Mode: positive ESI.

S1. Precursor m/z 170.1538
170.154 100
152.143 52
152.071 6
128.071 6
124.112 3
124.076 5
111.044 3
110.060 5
Ion C10H20NO+, likely [M+H]+ of C10H19NO; structure open. (p = 0.88). tR 79 s.
Fragment ions: 124.112 C8H14N+ | 152.143 C10H18N+ | 170.154 C10H20NO+ precursor

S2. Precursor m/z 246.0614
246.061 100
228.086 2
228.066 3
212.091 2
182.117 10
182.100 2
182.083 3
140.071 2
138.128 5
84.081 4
Low-mass fragments fit 140.071 C7H10NO2+, 84.081 C5H10N+. Possible markers: 84.081 (lysine or pipecolate immonium). tR 83 s.

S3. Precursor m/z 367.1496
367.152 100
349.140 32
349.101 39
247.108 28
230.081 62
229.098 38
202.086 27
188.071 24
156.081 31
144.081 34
Tentatively Tryptophan 2-C-mannoside, NC(Cc1c(C2OC(CO)C(O)C(O)C2O)[nH]c2ccccc12)C(=O)O (C17H22N2O7, [M+H]+). (p = 0.57). tR 90 s.
Fragment ions: 144.081 C10H10N+ | 156.081 C11H10N+ | 188.071 C11H10NO2+ | 202.086 C12H12NO2+ | 229.098 C13H13N2O2+ | 230.081 C13H12NO3+ | 247.108 C13H15N2O3+ | 349.140 C17H21N2O6+ | 367.152 C17H23N2O7+ precursor
Ranked candidates for C17H22N2O7 [M+H]+: 0.57 Tryptophan 2-C-mannoside, NC(Cc1c(C2OC(CO)C(O)C(O)C2O)[nH]c2ccccc12)C(=O)O | 0.10 O=C(O)C1Cc2c([nH]c3ccccc23)C(C(O)C(O)C(O)C(O)CO)N1 | 0.06 1-beta-D-Glucopyranosyl-L-tryptophan, NC(Cc1cn(C2OC(CO)C(O)C(O)C2O)c2ccccc12)C(=O)O | 0.27 not listed

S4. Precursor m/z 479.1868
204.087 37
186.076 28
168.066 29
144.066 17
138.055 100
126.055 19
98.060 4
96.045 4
Likely (NAG)(NAM)-None, CC(=O)NC1C(OC2C(CO)OC(O)C(NC(C)=O)C2OC(C)C(=O)O)OC(CO)C(O)C1O or a close isomer (C19H32N2O13, [M+H-H2O]+). Likely class: Organooxygen compounds. (p = 0.82). tR 93 s.
Fragment ions: 96.045 C5H6NO+ | 98.060 C5H8NO+ | 126.055 C6H8NO2+ | 138.055 C7H8NO2+ | 144.066 C6H10NO3+ | 168.066 C8H10NO3+ | 186.076 C8H12NO4+ | 204.087 C8H14NO5+
Ranked candidates: 0.48 (NAG)(NAM)-None, CC(=O)NC1C(OC2C(CO)OC(O)C(NC(C)=O)C2OC(C)C(=O)O)OC(CO)C(O)C1O as [M+H-H2O]+ | 0.07 (NAG)(anNAM)-None, CC(=O)NC1C(OC2C3COC(O3)C(NC(C)=O)C2OC(C)C(=O)O)OC(CO)C(O)C1O as [M+H]+ | 0.07 beta-MurNAc-(1->4)-GlcpNAc, CC(=O)NC1C(O)OC(CO)C(OC2OC(CO)C(O)C(OC(C)C(=O)O)C2NC(C)=O)C1O as [M+H-H2O]+ | 0.03 CC(=O)NC1C(OC(=O)C(C)OC2C(O)C(CO)OC(O)C2NC(C)=O)OC(CO)C(O)C1O as [M+H-H2O]+ | 0.35 not listed

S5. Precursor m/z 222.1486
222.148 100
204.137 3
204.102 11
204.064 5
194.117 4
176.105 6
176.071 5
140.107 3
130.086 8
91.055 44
The ion is C13H20NO2+. This scan alone may not settle the call. (p = 0.98). tR 94 s.
Fragment ions: 91.055 C7H7+ | 130.086 C6H12NO2+ | 140.107 C8H14NO+ | 194.117 C11H16NO2+ | 222.148 C13H20NO2+ precursor

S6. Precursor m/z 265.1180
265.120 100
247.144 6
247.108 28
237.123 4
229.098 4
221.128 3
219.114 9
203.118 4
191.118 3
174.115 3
Ion formula probably C13H17N2O4+. (p = 0.75). tR 96 s.
Fragment ions: 191.118 C11H15N2O+ | 203.118 C12H15N2O+ | 219.114 C12H15N2O2+ | 229.098 C13H13N2O2+ | 237.123 C12H17N2O3+ | 247.108 C13H15N2O3+ | 265.120 C13H17N2O4+ precursor

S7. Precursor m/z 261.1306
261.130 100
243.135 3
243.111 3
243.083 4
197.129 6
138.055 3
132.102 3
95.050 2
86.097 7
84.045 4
Low-mass fragments fit 138.055 C7H8NO2+, 132.102 C6H14NO2+, 95.050 C6H7O+. tR 111 s.

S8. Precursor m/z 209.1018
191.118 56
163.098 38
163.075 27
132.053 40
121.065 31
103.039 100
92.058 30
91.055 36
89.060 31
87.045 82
The ion is C8H17O6+. tR 112 s.

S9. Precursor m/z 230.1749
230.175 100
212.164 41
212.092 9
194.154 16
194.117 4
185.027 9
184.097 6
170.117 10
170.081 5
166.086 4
Ion C12H24NO3+, likely [M+H]+ of C12H23NO3; structure open. (p = 0.89). tR 112 s.
Fragment ions: 170.117 C9H16NO2+ | 194.154 C12H20NO+ | 212.164 C12H22NO2+ | 230.175 C12H24NO3+ precursor

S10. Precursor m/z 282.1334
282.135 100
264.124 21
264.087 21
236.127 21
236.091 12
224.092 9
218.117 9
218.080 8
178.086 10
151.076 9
Ion C14H20NO5+, likely [M+H]+ of C14H19NO5; structure open. (p = 0.93). tR 120 s.
Fragment ions: 151.076 C9H11O2+ | 178.086 C10H12NO2+ | 224.092 C11H14NO4+ | 264.124 C14H18NO4+ | 282.135 C14H20NO5+ precursor

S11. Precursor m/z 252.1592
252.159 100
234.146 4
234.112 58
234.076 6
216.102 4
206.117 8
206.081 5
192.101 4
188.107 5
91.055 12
Ion formula probably C14H22NO3+. tR 125 s.

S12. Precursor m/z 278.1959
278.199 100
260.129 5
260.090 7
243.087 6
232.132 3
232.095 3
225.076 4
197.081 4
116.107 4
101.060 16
Low-mass fragments fit 116.107 C6H14NO+, 101.060 C5H9O2+. tR 127 s.

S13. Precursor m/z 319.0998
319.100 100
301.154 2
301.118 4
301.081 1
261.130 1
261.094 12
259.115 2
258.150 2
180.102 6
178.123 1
Ion formula probably C11H20NaO9+. tR 129 s.

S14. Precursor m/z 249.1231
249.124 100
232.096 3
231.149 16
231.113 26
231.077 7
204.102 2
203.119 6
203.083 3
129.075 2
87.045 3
The ion is C13H17N2O3+. tR 135 s.

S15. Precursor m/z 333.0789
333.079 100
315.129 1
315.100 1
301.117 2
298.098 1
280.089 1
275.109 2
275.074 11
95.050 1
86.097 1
Low-mass fragments fit 95.050 C6H7O+, 86.097 C5H12N+. Candidate ion formulas, none certain: C17H17O5S+ 0.18. tR 136 s.

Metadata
Source given for the study: environmental samples
Acquired on: Q Exactive
Setting: nearshore
Method: C18 reverse phase, Q Exactive
Depth (m): 11
Material: seawater dissolved organic matter
Extract: solid phase extraction (PPL), methanol elution
Data set: DOM samples from Aruba 2019
Accession: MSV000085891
